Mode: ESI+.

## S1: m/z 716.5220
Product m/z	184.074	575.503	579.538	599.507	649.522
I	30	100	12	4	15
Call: Tentative composition C39H75NO8P+. Likely class: Glycerophospholipids. Elutes at 378 s.
Fragment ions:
- 184.074 = C5H15NO4P+
- 575.503 = C37H67O4+ loss of C2H8NO4P
- 579.538 = C37H71O4+ loss of C2H4NO4P

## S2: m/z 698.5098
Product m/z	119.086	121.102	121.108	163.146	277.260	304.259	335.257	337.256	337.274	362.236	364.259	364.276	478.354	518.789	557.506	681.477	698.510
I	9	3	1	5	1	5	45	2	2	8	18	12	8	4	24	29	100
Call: Tentative composition C39H73NO7P+. A better scan would help confirm this. Elutes at 382 s.

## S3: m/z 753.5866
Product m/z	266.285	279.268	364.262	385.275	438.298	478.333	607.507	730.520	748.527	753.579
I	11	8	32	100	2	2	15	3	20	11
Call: Tentatively the lipid SM 36:1;O2 (C41H83N2O6P, [M+Na]+). Elutes at 388 s.
Fragment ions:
- 266.285 = C18H36N+
- 279.268 = C19H35O+

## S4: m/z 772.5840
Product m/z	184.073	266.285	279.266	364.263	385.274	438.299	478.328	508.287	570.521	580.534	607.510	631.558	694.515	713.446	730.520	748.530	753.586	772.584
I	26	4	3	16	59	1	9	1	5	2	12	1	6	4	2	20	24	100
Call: Ion C43H83NO8P+, likely [M+H]+ of C43H82NO8P; structure open. Likely class: Glycerophospholipids. A better scan would help confirm this. Elutes at 388 s.
Fragment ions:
- 184.073 = C5H15NO4P+
- 266.285 = C18H36N+
- 772.584 = precursor

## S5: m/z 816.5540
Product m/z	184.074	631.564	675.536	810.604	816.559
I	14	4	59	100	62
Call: Tentative composition C47H79NO8P+. Elutes at 389 s.

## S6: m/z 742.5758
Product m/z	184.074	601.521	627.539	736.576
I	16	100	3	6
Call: Formula candidates: C42H81NO7P+ (score 0.74, explains 82%). Top candidate: [M+H]+ of C42H80NO7P. Under C42H81NO7P+: peaks explained: 601.521 C39H69O4+, 184.074 C5H15NO4P+. Elutes at 392 s.

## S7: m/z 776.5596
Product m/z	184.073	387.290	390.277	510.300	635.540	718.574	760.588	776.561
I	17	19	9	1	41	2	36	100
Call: Tentative composition C45H79NO7P+. A better scan would help confirm this. Elutes at 404 s.
Fragment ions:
- 184.073 = C5H15NO4P+
- 387.290 = C25H39O3+
- 390.277 = C20H41NO4P+
- 635.540 = C43H71O3+ loss of C2H8NO4P
- 776.561 = precursor

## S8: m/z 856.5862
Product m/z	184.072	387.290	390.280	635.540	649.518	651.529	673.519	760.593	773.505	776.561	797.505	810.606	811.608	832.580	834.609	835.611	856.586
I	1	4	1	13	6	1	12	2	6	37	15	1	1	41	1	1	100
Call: Tentative composition C48H84NNaO8P+. Likely class: Glycerophospholipids. A better scan would help confirm this. Elutes at 405 s.

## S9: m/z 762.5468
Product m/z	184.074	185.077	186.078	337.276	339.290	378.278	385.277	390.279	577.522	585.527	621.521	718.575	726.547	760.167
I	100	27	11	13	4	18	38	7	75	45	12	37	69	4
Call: Tentative composition C44H77NO7P+. A better scan would help confirm this. Elutes at 406 s.
Fragment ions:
- 184.074 = C5H15NO4P+
- 337.276 = C21H37O3+
- 378.278 = C19H41NO4P+
- 577.522 = C37H69O4+ loss of C7H8NO3P
- 585.527 = C39H69O3+ loss of C5H8NO4P

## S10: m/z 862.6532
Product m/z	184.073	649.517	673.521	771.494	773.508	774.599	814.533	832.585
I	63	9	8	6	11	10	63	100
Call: Tentative composition C47H93NO10P+. Elutes at 410 s.

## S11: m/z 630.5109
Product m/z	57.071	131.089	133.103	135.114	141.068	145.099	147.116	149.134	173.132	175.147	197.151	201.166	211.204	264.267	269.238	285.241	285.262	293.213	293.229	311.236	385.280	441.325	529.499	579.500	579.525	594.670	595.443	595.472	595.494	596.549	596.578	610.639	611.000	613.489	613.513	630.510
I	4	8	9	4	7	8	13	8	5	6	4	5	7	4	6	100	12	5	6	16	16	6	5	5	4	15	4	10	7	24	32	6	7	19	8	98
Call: Ion formula C39H68NO5+; adduct and structure open. Elutes at 411 s.

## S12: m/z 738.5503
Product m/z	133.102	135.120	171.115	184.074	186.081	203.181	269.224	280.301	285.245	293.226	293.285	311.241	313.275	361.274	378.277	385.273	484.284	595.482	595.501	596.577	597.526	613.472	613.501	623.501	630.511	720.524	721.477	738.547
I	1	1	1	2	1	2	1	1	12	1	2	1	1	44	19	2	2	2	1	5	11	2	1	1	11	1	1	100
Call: Formula candidates: C40H77NNaO9+ (score 0.15, explains 87%). Elutes at 411 s.

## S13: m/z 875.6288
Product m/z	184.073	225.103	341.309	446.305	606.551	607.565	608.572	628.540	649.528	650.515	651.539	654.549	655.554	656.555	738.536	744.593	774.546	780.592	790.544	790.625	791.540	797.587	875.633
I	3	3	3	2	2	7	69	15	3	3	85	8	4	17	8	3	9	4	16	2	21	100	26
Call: Tentatively the lipid PC 42:8 (C50H84NO8P, [M+NH4]+). Elutes at 412 s.
Fragment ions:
- 607.565 = C39H75O4+
- 654.549 = C42H72NO4+
- 774.546 = C45H77NO7P+ loss of C5H11NO
- 780.592 = C45H83NO7P+ loss of C5H5NO
- 797.587 = C49H82O6P+ loss of CH6N2O2
- 875.633 = precursor

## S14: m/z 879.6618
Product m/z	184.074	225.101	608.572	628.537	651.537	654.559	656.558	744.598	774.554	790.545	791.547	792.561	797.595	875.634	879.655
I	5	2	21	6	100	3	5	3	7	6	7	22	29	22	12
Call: Tentative composition C50H92N2O8P+. This ion alone may not settle the call. Elutes at 412 s.
Fragment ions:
- 184.074 = C5H15NO4P+
- 879.655 = precursor

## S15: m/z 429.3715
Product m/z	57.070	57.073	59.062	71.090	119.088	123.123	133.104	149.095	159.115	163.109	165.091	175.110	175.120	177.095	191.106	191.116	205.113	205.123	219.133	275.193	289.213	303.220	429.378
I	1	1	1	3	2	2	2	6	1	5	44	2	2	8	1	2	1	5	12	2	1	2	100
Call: Formula candidates: C29H49O2+ (score 0.09, explains 26%). Elutes at 413 s.

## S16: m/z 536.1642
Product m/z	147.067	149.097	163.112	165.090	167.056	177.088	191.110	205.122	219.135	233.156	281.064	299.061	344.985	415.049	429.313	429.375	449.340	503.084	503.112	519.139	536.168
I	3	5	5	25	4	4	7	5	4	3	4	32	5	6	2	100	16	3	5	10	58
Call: Likely siloxane background ion. A better scan would help confirm this. Elutes at 413 s.

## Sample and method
Species: Mus musculus
This injection: time: 1 year old; genotype: Abca1/Abcg1 double knockout, rod specific; material: retinal tissue
Data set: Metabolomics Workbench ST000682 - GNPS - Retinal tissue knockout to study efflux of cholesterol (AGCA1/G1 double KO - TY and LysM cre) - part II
Tags: Metabolomics Workbench, ST000682, MS analysis
Repository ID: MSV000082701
